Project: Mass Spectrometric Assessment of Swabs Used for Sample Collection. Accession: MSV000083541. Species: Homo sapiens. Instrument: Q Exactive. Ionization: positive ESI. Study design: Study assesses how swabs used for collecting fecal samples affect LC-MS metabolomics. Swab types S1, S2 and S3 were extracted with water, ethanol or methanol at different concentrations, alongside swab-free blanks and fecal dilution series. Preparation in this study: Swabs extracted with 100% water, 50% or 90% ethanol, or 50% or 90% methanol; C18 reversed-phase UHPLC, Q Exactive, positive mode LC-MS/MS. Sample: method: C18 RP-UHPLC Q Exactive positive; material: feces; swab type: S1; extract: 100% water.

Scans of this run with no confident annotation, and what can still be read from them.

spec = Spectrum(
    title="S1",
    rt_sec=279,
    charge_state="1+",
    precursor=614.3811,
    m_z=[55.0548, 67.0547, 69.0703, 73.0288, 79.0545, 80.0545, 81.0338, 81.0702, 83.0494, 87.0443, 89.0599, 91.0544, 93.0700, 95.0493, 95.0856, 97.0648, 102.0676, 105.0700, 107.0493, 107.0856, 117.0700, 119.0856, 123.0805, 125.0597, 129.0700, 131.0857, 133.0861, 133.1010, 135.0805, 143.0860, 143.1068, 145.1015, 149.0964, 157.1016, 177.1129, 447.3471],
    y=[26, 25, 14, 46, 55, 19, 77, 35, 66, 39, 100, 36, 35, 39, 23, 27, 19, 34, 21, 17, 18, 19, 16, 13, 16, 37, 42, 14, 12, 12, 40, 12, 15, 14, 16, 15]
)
By mass alone: 157.1016 C12H13+, 149.0964 C10H13O+, 145.1015 C11H13+, 143.1068 C8H15O2+, 143.0860 C11H11+, 135.0805 C9H11O+, 131.0857 C10H11+, 129.0700 C10H9+, 125.0597 C7H9O2+, 123.0805 C8H11O+, 119.0856 C9H11+, 117.0700 C9H9+, 107.0856 C8H11+, 107.0493 C7H7O+, 105.0700 C8H9+, 97.0648 C6H9O+, 95.0856 C7H11+, 95.0493 C6H7O+, 93.0700 C7H9+, 91.0544 C7H7+, 89.0599 C4H9O2+, 87.0443 C4H7O2+, 83.0494 C5H7O+, 81.0702 C6H9+, 81.0338 C5H5O+, 79.0545 C6H7+, 73.0288 C3H5O2+, 69.0703 C5H9+, 67.0547 C5H7+. Formula candidates: C32H57NO8P+ 0.46. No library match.

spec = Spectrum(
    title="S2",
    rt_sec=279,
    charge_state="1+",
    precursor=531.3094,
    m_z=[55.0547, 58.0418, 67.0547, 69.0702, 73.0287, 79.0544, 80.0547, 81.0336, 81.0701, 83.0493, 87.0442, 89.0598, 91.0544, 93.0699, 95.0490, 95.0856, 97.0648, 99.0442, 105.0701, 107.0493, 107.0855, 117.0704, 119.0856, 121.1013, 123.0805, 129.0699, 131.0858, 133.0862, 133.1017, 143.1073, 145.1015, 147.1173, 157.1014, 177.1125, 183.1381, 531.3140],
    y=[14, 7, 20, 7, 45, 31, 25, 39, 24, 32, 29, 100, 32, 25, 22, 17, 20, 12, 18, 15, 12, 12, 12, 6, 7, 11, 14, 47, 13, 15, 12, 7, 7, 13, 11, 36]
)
By mass alone: 157.1014 C12H13+, 147.1173 C11H15+, 145.1015 C11H13+, 131.0858 C10H11+, 129.0699 C10H9+, 123.0805 C8H11O+, 121.1013 C9H13+, 119.0856 C9H11+, 117.0704 C9H9+, 107.0855 C8H11+, 107.0493 C7H7O+, 105.0701 C8H9+, 99.0442 C5H7O2+, 97.0648 C6H9O+, 95.0856 C7H11+, 95.0490 C6H7O+, 93.0699 C7H9+, 91.0544 C7H7+, 89.0598 C4H9O2+, 87.0442 C4H7O2+, 83.0493 C5H7O+, 81.0701 C6H9+, 81.0336 C5H5O+, 79.0544 C6H7+, 73.0287 C3H5O2+, 69.0702 C5H9+, 67.0547 C5H7+, 55.0547 C4H7+. No formula scored well. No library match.

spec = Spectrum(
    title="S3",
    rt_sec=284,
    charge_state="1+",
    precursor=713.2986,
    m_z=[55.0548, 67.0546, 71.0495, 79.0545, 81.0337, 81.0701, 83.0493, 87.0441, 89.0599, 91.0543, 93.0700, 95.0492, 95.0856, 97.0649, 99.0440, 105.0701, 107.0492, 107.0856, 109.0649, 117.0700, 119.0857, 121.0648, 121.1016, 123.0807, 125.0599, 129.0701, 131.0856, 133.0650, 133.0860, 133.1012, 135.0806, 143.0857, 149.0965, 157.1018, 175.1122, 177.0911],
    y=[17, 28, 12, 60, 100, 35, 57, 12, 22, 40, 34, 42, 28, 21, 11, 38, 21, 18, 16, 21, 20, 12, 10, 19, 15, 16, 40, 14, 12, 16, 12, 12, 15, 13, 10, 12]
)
By mass alone: 157.1018 C12H13+, 149.0965 C10H13O+, 143.0857 C11H11+, 135.0806 C9H11O+, 131.0856 C10H11+, 129.0701 C10H9+, 125.0599 C7H9O2+, 123.0807 C8H11O+, 121.1016 C9H13+, 121.0648 C8H9O+, 119.0857 C9H11+, 117.0700 C9H9+, 109.0649 C7H9O+, 107.0856 C8H11+, 107.0492 C7H7O+, 105.0701 C8H9+, 99.0440 C5H7O2+, 97.0649 C6H9O+, 95.0856 C7H11+, 95.0492 C6H7O+, 93.0700 C7H9+, 91.0543 C7H7+, 89.0599 C4H9O2+, 87.0441 C4H7O2+, 83.0493 C5H7O+, 81.0701 C6H9+, 81.0337 C5H5O+, 79.0545 C6H7+, 71.0495 C4H7O+, 67.0546 C5H7+, 55.0548 C4H7+. Formula candidates: C29H49N2O18+ 0.33. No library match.

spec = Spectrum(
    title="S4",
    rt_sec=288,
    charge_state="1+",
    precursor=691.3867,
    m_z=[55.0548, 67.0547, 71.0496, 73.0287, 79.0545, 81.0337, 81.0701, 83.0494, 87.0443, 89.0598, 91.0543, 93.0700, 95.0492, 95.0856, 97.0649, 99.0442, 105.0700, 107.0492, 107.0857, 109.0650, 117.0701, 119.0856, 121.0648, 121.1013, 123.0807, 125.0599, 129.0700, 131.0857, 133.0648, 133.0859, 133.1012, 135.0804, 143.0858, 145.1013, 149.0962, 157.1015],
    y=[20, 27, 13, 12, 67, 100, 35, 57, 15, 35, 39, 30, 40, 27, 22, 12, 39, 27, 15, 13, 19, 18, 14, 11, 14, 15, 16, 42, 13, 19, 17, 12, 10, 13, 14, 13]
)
By mass alone: 157.1015 C12H13+, 149.0962 C10H13O+, 145.1013 C11H13+, 143.0858 C11H11+, 135.0804 C9H11O+, 131.0857 C10H11+, 129.0700 C10H9+, 125.0599 C7H9O2+, 123.0807 C8H11O+, 121.1013 C9H13+, 121.0648 C8H9O+, 119.0856 C9H11+, 117.0701 C9H9+, 109.0650 C7H9O+, 107.0857 C8H11+, 107.0492 C7H7O+, 105.0700 C8H9+, 99.0442 C5H7O2+, 97.0649 C6H9O+, 95.0856 C7H11+, 95.0492 C6H7O+, 93.0700 C7H9+, 91.0543 C7H7+, 89.0598 C4H9O2+, 87.0443 C4H7O2+, 83.0494 C5H7O+, 81.0701 C6H9+, 81.0337 C5H5O+, 79.0545 C6H7+, 73.0287 C3H5O2+, 71.0496 C4H7O+, 67.0547 C5H7+. Formula candidates: C32H60NaO14+ 0.31. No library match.

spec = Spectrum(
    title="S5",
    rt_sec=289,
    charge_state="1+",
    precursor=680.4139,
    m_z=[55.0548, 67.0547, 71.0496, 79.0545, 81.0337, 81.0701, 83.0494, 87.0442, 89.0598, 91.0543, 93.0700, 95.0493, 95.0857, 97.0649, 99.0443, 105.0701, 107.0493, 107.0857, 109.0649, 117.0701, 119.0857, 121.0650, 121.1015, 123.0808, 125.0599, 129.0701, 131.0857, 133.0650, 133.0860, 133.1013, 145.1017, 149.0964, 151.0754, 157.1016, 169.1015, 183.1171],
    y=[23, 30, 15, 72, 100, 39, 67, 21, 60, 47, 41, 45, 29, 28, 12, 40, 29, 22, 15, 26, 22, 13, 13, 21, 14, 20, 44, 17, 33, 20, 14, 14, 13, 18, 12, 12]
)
By mass alone: 169.1015 C13H13+, 157.1016 C12H13+, 149.0964 C10H13O+, 145.1017 C11H13+, 131.0857 C10H11+, 129.0701 C10H9+, 125.0599 C7H9O2+, 123.0808 C8H11O+, 121.1015 C9H13+, 121.0650 C8H9O+, 119.0857 C9H11+, 117.0701 C9H9+, 109.0649 C7H9O+, 107.0857 C8H11+, 107.0493 C7H7O+, 105.0701 C8H9+, 99.0443 C5H7O2+, 97.0649 C6H9O+, 95.0857 C7H11+, 95.0493 C6H7O+, 93.0700 C7H9+, 91.0543 C7H7+, 89.0598 C4H9O2+, 87.0442 C4H7O2+, 83.0494 C5H7O+, 81.0701 C6H9+, 81.0337 C5H5O+, 79.0545 C6H7+, 71.0496 C4H7O+, 67.0547 C5H7+. Formula candidates: C33H63NO11P+ 0.46. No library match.

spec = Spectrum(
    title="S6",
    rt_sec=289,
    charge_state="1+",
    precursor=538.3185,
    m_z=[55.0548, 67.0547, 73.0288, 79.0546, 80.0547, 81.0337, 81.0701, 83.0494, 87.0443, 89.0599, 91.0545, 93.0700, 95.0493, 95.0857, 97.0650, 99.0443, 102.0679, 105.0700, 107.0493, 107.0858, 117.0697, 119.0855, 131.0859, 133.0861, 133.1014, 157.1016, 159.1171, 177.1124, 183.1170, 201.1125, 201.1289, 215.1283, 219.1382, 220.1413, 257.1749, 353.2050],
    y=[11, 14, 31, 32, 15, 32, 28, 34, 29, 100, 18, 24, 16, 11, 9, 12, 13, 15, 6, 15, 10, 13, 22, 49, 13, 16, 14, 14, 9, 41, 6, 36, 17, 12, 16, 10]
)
By mass alone: 159.1171 C12H15+, 157.1016 C12H13+, 131.0859 C10H11+, 119.0855 C9H11+, 117.0697 C9H9+, 107.0858 C8H11+, 107.0493 C7H7O+, 105.0700 C8H9+, 99.0443 C5H7O2+, 97.0650 C6H9O+, 95.0857 C7H11+, 95.0493 C6H7O+, 93.0700 C7H9+, 91.0545 C7H7+, 89.0599 C4H9O2+, 87.0443 C4H7O2+, 83.0494 C5H7O+, 81.0701 C6H9+, 81.0337 C5H5O+, 79.0546 C6H7+, 73.0288 C3H5O2+, 67.0547 C5H7+. Formula candidates: C29H48NO6S+ 0.48. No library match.

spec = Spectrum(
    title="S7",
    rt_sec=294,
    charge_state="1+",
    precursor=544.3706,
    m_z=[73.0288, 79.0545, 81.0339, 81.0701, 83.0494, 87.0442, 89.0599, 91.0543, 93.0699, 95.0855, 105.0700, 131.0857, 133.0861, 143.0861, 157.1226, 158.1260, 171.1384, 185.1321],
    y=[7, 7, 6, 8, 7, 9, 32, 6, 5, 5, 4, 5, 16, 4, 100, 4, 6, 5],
    ann=["C3H5O2+", "C6H7+", "C5H5O+", "C6H9+", "C5H7O+", "C4H7O2+", "C4H9O2+", "C7H7+", "C7H9+", "C7H11+", "C8H9+", "C10H11+", "", "C11H11+", "C9H17O2+", "", "C10H19O2+", "C14H17+"]
)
[M+NH4]+ of C25H50O11; best candidate, uncertain: CCCCCCC(=O)OCCOCCOCCOCCOCCOCCOCCOCCOCCO. Estimated probability 0.61.
Possible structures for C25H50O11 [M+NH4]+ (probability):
CCCCCCC(=O)OCCOCCOCCOCCOCCOCCOCCOCCOCCO: 0.61
none of these: 0.39

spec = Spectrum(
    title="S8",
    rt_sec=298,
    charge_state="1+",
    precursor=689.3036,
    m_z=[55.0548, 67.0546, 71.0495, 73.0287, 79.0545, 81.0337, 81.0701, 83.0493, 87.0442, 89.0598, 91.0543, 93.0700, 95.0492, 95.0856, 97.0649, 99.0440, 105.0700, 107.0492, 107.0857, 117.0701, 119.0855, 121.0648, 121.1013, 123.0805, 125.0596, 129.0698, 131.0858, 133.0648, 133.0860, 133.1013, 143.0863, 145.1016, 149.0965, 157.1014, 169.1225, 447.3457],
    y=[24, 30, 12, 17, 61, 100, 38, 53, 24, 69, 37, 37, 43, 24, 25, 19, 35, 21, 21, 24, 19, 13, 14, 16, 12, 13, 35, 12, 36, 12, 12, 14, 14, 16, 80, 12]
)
By mass alone: 169.1225 C10H17O2+, 157.1014 C12H13+, 149.0965 C10H13O+, 145.1016 C11H13+, 131.0858 C10H11+, 129.0698 C10H9+, 125.0596 C7H9O2+, 123.0805 C8H11O+, 121.1013 C9H13+, 121.0648 C8H9O+, 119.0855 C9H11+, 117.0701 C9H9+, 107.0857 C8H11+, 107.0492 C7H7O+, 105.0700 C8H9+, 99.0440 C5H7O2+, 97.0649 C6H9O+, 95.0856 C7H11+, 95.0492 C6H7O+, 93.0700 C7H9+, 91.0543 C7H7+, 89.0598 C4H9O2+, 87.0442 C4H7O2+, 83.0493 C5H7O+, 81.0701 C6H9+, 81.0337 C5H5O+, 79.0545 C6H7+, 73.0287 C3H5O2+, 71.0495 C4H7O+, 67.0546 C5H7+, 55.0548 C4H7+. No formula scored well. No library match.

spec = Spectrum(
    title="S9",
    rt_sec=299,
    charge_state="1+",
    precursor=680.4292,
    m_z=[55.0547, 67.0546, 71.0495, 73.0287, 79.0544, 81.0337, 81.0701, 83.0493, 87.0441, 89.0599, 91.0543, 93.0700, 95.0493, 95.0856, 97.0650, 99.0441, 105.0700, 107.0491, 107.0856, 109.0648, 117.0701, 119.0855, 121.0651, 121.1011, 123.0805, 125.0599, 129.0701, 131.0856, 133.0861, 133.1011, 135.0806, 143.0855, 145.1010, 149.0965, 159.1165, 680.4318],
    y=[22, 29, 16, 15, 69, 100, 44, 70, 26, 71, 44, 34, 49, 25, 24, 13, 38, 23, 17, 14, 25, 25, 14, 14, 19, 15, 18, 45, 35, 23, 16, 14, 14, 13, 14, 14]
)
Formula candidates: C37H63NO8P+ 0.58. If right, neutral C37H62NO8P, [M+H]+. If C37H63NO8P+: main product ions: 159.1165 C12H15+, 149.0965 C10H13O+, 145.1010 C11H13+, 143.0855 C11H11+, 135.0806 C9H11O+, 131.0856 C10H11+, 129.0701 C10H9+, 125.0599 C7H9O2+, 123.0805 C8H11O+, 121.1011 C9H13+, 121.0651 C8H9O+, 119.0855 C9H11+, 117.0701 C9H9+, 109.0648 C7H9O+, 107.0856 C8H11+, 107.0491 C7H7O+, 105.0700 C8H9+, 99.0441 C5H7O2+, 97.0650 C6H9O+, 95.0856 C7H11+, 95.0493 C6H7O+, 93.0700 C7H9+, 91.0543 C7H7+, 87.0441 C4H7O2+, 83.0493 C5H7O+, 81.0701 C6H9+, 81.0337 C5H5O+, 79.0544 C6H7+, 73.0287 C3H5O2+, 71.0495 C4H7O+, 67.0546 C5H7+, 55.0547 C4H7+. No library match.

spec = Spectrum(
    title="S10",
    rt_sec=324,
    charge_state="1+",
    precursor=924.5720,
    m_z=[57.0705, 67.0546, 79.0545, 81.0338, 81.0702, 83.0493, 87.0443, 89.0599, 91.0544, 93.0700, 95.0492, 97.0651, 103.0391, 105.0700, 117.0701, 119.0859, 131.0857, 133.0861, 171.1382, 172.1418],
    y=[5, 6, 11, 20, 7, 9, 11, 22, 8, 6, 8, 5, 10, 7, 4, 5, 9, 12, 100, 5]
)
By mass alone: 171.1382 C10H19O2+, 131.0857 C10H11+, 105.0700 C8H9+, 103.0391 C4H7O3+, 95.0492 C6H7O+, 93.0700 C7H9+, 91.0544 C7H7+, 89.0599 C4H9O2+, 87.0443 C4H7O2+, 83.0493 C5H7O+, 81.0702 C6H9+, 81.0338 C5H5O+, 79.0545 C6H7+, 67.0546 C5H7+. No formula scored well. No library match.

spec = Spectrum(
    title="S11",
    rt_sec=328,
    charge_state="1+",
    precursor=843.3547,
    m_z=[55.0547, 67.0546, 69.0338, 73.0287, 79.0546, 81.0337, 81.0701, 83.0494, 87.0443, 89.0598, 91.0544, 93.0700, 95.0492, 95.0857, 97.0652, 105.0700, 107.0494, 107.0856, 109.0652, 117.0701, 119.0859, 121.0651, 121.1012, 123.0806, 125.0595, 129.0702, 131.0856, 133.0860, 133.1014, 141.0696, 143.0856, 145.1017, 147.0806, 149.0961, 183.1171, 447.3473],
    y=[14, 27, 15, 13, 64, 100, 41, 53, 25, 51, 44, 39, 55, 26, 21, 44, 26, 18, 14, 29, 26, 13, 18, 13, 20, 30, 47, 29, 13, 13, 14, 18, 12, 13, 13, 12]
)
By mass alone: 149.0961 C10H13O+, 145.1017 C11H13+, 143.0856 C11H11+, 141.0696 C11H9+, 131.0856 C10H11+, 129.0702 C10H9+, 125.0595 C7H9O2+, 123.0806 C8H11O+, 121.1012 C9H13+, 121.0651 C8H9O+, 119.0859 C9H11+, 117.0701 C9H9+, 109.0652 C7H9O+, 107.0856 C8H11+, 107.0494 C7H7O+, 105.0700 C8H9+, 97.0652 C6H9O+, 95.0857 C7H11+, 95.0492 C6H7O+, 93.0700 C7H9+, 91.0544 C7H7+, 89.0598 C4H9O2+, 87.0443 C4H7O2+, 83.0494 C5H7O+, 81.0701 C6H9+, 81.0337 C5H5O+, 79.0546 C6H7+, 73.0287 C3H5O2+, 69.0338 C4H5O+, 67.0546 C5H7+, 55.0547 C4H7+. No formula scored well. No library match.

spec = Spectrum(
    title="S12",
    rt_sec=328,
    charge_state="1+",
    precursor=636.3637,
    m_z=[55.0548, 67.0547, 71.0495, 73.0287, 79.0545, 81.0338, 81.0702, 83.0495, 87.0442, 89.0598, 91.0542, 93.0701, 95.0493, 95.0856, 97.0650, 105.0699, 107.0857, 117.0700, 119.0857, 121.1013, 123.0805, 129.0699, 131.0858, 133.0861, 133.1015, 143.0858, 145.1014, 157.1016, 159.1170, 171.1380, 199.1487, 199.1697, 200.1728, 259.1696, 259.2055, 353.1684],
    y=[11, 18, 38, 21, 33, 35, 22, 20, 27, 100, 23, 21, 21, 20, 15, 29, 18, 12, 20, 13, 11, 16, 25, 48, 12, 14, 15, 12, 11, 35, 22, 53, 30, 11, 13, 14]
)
By mass alone: 171.1380 C10H19O2+, 159.1170 C12H15+, 157.1016 C12H13+, 145.1014 C11H13+, 143.0858 C11H11+, 131.0858 C10H11+, 129.0699 C10H9+, 123.0805 C8H11O+, 121.1013 C9H13+, 119.0857 C9H11+, 117.0700 C9H9+, 107.0857 C8H11+, 105.0699 C8H9+, 97.0650 C6H9O+, 95.0856 C7H11+, 95.0493 C6H7O+, 93.0701 C7H9+, 91.0542 C7H7+, 89.0598 C4H9O2+, 87.0442 C4H7O2+, 83.0495 C5H7O+, 81.0702 C6H9+, 81.0338 C5H5O+, 79.0545 C6H7+, 73.0287 C3H5O2+, 71.0495 C4H7O+, 67.0547 C5H7+, 55.0548 C4H7+. No formula scored well. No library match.

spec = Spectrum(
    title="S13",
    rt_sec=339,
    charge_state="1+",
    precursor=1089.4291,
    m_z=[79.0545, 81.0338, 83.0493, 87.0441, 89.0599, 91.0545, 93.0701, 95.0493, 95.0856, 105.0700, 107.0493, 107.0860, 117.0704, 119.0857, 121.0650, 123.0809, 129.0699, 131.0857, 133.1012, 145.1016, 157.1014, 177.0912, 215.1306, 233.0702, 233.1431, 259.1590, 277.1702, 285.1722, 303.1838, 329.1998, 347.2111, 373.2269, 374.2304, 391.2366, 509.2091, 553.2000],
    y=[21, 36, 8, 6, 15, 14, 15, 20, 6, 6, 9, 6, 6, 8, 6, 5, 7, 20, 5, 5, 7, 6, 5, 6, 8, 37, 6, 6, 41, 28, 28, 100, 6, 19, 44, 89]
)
By mass alone: 157.1014 C12H13+, 145.1016 C11H13+, 131.0857 C10H11+, 129.0699 C10H9+, 121.0650 C8H9O+, 119.0857 C9H11+, 117.0704 C9H9+, 107.0860 C8H11+, 107.0493 C7H7O+, 105.0700 C8H9+, 95.0856 C7H11+, 95.0493 C6H7O+, 93.0701 C7H9+, 91.0545 C7H7+, 89.0599 C4H9O2+, 87.0441 C4H7O2+, 83.0493 C5H7O+, 81.0338 C5H5O+, 79.0545 C6H7+. No formula scored well. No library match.

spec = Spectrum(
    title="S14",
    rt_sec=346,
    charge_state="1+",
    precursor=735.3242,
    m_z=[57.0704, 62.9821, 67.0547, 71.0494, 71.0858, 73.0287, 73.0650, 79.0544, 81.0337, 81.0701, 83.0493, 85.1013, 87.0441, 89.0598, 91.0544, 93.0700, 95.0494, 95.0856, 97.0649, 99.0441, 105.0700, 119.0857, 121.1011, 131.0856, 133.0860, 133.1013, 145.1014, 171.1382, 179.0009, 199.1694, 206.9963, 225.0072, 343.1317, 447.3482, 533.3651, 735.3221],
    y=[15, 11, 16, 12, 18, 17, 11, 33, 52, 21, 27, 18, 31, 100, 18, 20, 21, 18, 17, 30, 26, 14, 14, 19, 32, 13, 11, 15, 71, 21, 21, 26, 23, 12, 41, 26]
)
By mass alone: 171.1382 C10H19O2+, 145.1014 C11H13+, 131.0856 C10H11+, 121.1011 C9H13+, 119.0857 C9H11+, 105.0700 C8H9+, 99.0441 C5H7O2+, 97.0649 C6H9O+, 95.0856 C7H11+, 95.0494 C6H7O+, 93.0700 C7H9+, 91.0544 C7H7+, 89.0598 C4H9O2+, 87.0441 C4H7O2+, 85.1013 C6H13+, 83.0493 C5H7O+, 81.0701 C6H9+, 81.0337 C5H5O+, 79.0544 C6H7+, 73.0650 C4H9O+, 73.0287 C3H5O2+, 71.0858 C5H11+, 71.0494 C4H7O+, 67.0547 C5H7+, 57.0704 C4H9+. No formula scored well. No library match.

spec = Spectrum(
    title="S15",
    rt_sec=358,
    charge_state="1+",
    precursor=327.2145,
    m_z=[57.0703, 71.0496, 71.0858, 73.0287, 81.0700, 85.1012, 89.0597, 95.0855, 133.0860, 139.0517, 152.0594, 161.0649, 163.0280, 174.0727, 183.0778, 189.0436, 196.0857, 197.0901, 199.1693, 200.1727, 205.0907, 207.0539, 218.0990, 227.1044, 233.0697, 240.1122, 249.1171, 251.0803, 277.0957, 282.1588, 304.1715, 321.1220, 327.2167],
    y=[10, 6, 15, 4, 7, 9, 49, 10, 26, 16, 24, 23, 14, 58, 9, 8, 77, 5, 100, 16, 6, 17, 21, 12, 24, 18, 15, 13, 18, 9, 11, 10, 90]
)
By mass alone: 95.0855 C7H11+, 89.0597 C4H9O2+, 85.1012 C6H13+, 81.0700 C6H9+, 71.0858 C5H11+, 71.0496 C4H7O+, 57.0703 C4H9+. No formula scored well. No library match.

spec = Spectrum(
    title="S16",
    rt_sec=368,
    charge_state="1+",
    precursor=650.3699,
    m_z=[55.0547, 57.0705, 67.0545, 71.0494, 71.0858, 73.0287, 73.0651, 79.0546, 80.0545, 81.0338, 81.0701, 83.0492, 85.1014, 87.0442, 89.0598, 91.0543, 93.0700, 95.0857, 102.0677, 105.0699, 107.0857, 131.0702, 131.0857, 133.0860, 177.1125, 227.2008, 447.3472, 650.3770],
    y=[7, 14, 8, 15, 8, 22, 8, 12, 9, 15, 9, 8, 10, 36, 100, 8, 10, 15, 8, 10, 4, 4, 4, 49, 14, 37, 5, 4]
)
By mass alone: 105.0699 C8H9+, 95.0857 C7H11+, 93.0700 C7H9+, 91.0543 C7H7+, 89.0598 C4H9O2+, 87.0442 C4H7O2+, 85.1014 C6H13+, 83.0492 C5H7O+, 81.0701 C6H9+, 81.0338 C5H5O+, 79.0546 C6H7+, 73.0651 C4H9O+, 73.0287 C3H5O2+, 71.0858 C5H11+, 71.0494 C4H7O+, 67.0545 C5H7+, 55.0547 C4H7+. Formula candidates: C38H52NO8+ 0.13. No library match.
